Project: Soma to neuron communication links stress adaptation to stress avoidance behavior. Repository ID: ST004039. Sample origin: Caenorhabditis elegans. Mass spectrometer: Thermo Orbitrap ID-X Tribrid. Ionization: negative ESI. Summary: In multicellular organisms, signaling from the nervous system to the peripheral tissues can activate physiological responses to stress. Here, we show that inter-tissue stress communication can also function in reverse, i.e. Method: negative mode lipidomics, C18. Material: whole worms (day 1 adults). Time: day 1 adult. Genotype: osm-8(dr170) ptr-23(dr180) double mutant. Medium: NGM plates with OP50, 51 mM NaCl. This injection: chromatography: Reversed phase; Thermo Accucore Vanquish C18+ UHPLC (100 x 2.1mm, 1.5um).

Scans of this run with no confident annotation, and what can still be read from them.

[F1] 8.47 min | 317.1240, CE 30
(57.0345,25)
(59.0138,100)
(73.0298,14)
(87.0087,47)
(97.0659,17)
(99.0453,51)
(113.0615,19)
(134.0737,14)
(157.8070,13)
Tentative composition C14H21O8-. Estimated probability 0.57. The spectrum may be mixed.
Assigned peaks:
  134.0737 C9H10O-•
  113.0615 C6H9O2-
  99.0453 C5H7O2-
  97.0659 C6H9O-
  87.0087 C3H3O3-
  73.0298 C3H5O2-
  59.0138 C2H3O2-
  57.0345 C3H5O-

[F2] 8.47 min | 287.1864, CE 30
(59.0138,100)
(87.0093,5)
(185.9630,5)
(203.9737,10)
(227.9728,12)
Tentative composition C15H27O5-. This ion alone may not settle the call. Estimated probability 0.77. The spectrum may be mixed.
Assigned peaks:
  87.0093 C3H3O3-
  59.0138 C2H3O2-

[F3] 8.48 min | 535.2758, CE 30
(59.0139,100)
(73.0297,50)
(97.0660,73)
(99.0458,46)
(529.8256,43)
Tentative composition C25H43O12-. This ion alone may not settle the call. Estimated probability 0.67. The spectrum may be mixed.
Assigned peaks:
  99.0458 C5H7O2-
  97.0660 C6H9O-
  73.0297 C3H5O2-
  59.0139 C2H3O2-
